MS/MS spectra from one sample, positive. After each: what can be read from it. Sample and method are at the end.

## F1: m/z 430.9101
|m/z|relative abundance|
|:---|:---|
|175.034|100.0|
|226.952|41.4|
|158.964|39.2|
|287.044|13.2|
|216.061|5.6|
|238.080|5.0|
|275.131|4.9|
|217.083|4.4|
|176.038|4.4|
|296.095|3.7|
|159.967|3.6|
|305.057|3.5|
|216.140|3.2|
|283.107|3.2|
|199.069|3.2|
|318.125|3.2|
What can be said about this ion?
Reads as inorganic or metal-containing ion. A better scan would help confirm this. (p = 0.66). Elutes at 93 s.

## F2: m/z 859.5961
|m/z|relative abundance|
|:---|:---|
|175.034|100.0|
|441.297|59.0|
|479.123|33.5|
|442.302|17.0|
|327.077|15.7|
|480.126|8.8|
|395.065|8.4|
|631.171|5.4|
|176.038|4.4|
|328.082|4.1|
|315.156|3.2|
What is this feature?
Ion formula C52H84NaO8+; adduct and structure open. A better scan would help confirm this. (p = 0.91). Elutes at 94 s.
Peaks:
- 175.034 = C8H8NaO3+
Candidates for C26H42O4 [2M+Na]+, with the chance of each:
- Diisononyl phthalate, CC(C)CCCCCCOC(=O)c1ccccc1C(=O)OCCCCCCC(C)C, p=0.29
- Dinonyl phthalate, CCCCCCCCCOC(=O)c1ccccc1C(=O)OCCCCCCCCC, p=0.05
- bis(2-ethylheptyl) benzene-1,2-dicarboxylate, CCCCCC(CC)COC(=O)c1ccccc1C(=O)OCC(CC)CCCCC, p=0.04
- bis(2,6-dimethylheptyl) benzene-1,2-dicarboxylate, CC(C)CCCC(C)COC(=O)c1ccccc1C(=O)OCC(C)CCCC(C)C, p=0.04
- Di(2,6-dimethyl-4-heptyl) phthalate, CC(C)CC(CC(C)C)OC(=O)c1ccccc1C(=O)OC(CC(C)C)CC(C)C, p=0.03
- other, p=0.55

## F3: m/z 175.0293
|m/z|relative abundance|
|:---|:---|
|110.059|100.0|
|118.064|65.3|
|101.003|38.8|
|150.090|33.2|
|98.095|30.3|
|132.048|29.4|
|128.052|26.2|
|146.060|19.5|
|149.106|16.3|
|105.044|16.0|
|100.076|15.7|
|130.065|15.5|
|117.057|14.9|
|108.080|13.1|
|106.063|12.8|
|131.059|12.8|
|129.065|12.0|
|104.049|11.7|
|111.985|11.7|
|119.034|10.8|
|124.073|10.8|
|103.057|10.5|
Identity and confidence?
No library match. Formula: undetermined. Elutes at 97 s.

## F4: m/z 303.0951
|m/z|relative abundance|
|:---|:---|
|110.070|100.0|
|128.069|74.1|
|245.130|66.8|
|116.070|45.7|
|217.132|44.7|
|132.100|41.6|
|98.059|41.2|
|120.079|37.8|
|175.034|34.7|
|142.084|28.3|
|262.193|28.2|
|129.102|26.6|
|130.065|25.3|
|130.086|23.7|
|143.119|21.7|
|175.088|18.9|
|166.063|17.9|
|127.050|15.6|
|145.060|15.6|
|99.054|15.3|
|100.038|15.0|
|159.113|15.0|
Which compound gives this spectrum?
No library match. Formula: undetermined. Fragments with one fitting formula: 143.119 C7H15N2O+, 116.070 C5H10NO2+. Elutes at 98 s.

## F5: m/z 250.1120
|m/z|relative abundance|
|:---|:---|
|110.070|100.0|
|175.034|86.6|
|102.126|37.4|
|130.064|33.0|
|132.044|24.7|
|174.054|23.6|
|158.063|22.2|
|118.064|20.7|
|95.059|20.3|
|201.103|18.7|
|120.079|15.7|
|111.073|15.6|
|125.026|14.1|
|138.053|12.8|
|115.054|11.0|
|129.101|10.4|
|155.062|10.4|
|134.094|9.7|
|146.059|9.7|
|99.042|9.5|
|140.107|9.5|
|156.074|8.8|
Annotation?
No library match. Formula: undetermined. Fragments with one fitting formula: 102.126 C6H16N+. Elutes at 99 s.

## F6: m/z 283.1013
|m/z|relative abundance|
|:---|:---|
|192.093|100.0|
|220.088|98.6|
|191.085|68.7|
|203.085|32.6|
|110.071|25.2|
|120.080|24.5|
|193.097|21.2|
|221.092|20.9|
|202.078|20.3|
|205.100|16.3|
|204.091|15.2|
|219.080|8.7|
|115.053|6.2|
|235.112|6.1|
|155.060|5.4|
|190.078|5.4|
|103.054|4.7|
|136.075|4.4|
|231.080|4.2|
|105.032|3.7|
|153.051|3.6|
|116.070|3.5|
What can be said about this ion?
Ion formula probably C14H16N2NaO3+. This ion alone may not settle the call. Some main peaks are unassigned, so the spectrum may be mixed. Elutes at 100 s.

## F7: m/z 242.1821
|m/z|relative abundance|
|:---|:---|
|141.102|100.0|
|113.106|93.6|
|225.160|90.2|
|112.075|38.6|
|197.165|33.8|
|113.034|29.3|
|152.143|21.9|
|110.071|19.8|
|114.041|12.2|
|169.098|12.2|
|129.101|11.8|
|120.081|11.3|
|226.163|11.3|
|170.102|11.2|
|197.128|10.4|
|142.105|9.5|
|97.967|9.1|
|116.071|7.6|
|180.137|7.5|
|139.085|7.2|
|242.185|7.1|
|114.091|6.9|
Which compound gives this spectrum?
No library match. Formula: undetermined. Elutes at 100 s.

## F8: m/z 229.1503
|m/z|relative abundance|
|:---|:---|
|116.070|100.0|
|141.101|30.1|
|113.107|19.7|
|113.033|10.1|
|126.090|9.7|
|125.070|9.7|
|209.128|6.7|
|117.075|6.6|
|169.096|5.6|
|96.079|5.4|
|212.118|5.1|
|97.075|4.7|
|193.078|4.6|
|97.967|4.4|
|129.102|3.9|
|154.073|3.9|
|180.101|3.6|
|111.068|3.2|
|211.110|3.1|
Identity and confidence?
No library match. Formula: undetermined. Fragments with one fitting formula: 113.107 C6H13N2+. Elutes at 101 s.

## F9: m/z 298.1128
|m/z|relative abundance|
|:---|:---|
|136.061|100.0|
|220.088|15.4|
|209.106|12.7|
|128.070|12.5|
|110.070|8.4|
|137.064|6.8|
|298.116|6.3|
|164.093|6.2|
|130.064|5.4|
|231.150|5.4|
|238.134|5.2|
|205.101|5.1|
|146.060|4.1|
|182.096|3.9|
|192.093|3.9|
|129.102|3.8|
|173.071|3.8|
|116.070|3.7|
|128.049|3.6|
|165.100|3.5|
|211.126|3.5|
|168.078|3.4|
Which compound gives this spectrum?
Ion formula C11H16N5O5+; adduct and structure open. Likely class: Purine nucleosides. A better scan would help confirm this. (p = 0.93). Elutes at 105 s.
Peaks:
- 298.116 = C11H16N5O5+ precursor
- 164.093 = C7H10N5+
- 146.060 = C9H8NO+
- 136.061 = C5H6N5+
- 130.064 = C9H8N+
- 128.070 = C6H10NO2+
- 110.070 = C5H8N3+

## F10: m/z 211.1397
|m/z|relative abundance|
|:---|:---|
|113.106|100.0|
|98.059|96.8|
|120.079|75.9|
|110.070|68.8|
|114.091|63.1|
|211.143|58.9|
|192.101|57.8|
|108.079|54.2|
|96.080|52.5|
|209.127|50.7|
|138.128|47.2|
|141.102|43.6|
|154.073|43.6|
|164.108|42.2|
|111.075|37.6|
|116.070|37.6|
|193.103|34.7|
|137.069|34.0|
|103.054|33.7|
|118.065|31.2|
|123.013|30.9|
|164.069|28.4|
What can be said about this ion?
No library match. Formula: undetermined. Fragments with one fitting formula: 138.128 C9H16N+, 116.070 C5H10NO2+, 113.106 C6H13N2+. Elutes at 106 s.

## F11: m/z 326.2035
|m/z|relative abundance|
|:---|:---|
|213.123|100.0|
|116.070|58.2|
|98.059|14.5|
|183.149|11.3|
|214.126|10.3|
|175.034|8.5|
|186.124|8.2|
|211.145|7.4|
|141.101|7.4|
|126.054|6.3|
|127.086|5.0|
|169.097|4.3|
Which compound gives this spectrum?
[M+H]+ of C16H27N3O4; a weak lead is Ile-Pro-Pro, CCC(C)C(N)C(=O)N1CCCC1C(=O)N1CCCC1C(=O)O or something close to it. (p = 0.52). Elutes at 108 s.
Peaks:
- 213.123 = C10H17N2O3+
- 211.145 = C11H19N2O2+
- 186.124 = C8H16N3O2+
- 183.149 = C10H19N2O+
- 169.097 = C8H13N2O2+
- 141.101 = C7H13N2O+
- 127.086 = C6H11N2O+
- 126.054 = C6H8NO2+
- 116.070 = C5H10NO2+
- 98.059 = C5H8NO+
Candidates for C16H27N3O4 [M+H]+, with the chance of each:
- Ile-Pro-Pro, CCC(C)C(N)C(=O)N1CCCC1C(=O)N1CCCC1C(=O)O, p=0.38
- Leu-Pro-Pro, CC(C)CC(N)C(=O)N1CCCC1C(=O)N1CCCC1C(=O)O, p=0.30
- other, p=0.32

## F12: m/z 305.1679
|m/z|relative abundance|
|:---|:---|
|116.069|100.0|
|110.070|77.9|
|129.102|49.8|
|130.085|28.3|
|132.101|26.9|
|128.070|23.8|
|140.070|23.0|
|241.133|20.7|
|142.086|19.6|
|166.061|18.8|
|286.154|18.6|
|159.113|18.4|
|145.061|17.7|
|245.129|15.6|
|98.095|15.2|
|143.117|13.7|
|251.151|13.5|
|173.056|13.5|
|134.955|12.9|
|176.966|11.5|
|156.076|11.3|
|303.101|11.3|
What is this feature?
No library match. Candidate ion formulas, none certain: C13H25N2O6+ (80% of fragment height). Mass differences fit C6H10O4 to 159.113, C6H10O5 to 143.117. Fragments with one fitting formula: 116.069 C5H10NO2+, 98.095 C6H12N+. Elutes at 108 s.

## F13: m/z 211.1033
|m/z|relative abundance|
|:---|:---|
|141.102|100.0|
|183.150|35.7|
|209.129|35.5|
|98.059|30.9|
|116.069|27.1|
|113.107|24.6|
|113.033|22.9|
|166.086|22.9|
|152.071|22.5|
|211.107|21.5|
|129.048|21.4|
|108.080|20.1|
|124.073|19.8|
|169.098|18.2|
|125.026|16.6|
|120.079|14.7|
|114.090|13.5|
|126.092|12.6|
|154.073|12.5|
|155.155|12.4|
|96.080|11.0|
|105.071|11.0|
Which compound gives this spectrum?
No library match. Formula: undetermined. Fragments with one fitting formula: 116.069 C5H10NO2+, 113.107 C6H13N2+. Elutes at 109 s.

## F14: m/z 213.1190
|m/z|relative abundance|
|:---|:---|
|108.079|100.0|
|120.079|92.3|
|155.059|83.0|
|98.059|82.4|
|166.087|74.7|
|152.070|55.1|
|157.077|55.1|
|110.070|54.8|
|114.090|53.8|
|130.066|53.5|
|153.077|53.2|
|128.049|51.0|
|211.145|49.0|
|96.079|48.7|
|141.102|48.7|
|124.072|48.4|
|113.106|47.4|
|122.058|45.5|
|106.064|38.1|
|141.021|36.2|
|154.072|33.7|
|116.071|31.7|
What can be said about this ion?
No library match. Formula: undetermined. Mass differences fit C3H9NO2 to 122.058. Fragments with one fitting formula: 116.071 C5H10NO2+, 113.106 C6H13N2+. Elutes at 111 s.

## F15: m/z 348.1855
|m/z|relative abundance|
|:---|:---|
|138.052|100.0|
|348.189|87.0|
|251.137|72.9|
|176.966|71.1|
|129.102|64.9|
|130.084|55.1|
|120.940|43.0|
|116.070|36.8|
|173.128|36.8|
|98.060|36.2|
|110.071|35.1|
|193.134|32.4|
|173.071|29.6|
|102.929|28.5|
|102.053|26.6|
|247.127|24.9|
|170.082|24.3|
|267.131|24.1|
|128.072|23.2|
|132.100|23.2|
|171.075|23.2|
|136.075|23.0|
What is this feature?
Ion C16H27N3NaO4+, likely [M+Na]+ of C16H27N3O4; structure open. This ion alone may not settle the call. (p = 0.86). Elutes at 112 s.
Peaks:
- 348.189 = C16H27N3NaO4+ precursor
- 247.127 = C13H20NaO3+
- 193.134 = C11H17N2O+
- 173.071 = C10H9N2O+
- 170.082 = C8H12NO3+
- 136.075 = C8H10NO+
- 132.100 = C6H14NO2+
- 130.084 = C6H12NO2+
- 129.102 = C6H13N2O+
- 128.072 = C6H10NO2+
- 116.070 = C5H10NO2+
- 110.071 = C5H8N3+
- 102.053 = C4H8NO2+
- 98.060 = C5H8NO+

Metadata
Sample origin: Photorhabdus or Xenorhabdus
Mass spectrometer: impact
Preparation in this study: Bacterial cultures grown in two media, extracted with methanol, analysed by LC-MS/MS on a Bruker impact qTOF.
This injection: extract: methanol; material: bacterial culture extract; method: Bruker impact qTOF LC-MS/MS
Title: PhotoXeno Thai screen
